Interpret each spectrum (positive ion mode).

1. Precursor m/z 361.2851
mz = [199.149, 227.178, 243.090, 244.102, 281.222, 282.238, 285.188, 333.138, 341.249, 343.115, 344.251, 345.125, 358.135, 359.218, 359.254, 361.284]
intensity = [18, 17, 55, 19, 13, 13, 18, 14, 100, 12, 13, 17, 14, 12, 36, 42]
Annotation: Ion formula probably C22H37N2O2+. Another ion of the same compound would help confirm this. Eluted at 4.9 min.

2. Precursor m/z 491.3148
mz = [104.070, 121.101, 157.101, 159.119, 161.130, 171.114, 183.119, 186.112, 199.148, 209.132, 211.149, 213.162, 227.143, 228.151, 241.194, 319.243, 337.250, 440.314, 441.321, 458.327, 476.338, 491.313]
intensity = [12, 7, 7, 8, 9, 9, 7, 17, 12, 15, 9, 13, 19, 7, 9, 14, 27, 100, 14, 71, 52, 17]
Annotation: Ion formula probably C30H44NaO4+. Another ion of the same compound would help confirm this. Some main peaks are unassigned, so the spectrum may be mixed. Eluted at 4.9 min.

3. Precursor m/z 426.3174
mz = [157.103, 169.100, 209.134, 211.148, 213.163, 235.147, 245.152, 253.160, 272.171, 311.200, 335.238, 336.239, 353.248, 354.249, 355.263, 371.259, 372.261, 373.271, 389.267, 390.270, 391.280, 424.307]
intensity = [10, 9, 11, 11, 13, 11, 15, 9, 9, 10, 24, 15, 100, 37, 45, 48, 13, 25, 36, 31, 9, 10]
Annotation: Not annotated. Eluted at 4.9 min.

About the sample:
Sample origin: Homo sapiens
Instrument: maXis
Study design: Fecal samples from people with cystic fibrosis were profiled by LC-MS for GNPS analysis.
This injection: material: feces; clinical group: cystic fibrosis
Title: CF Fecal study
MassIVE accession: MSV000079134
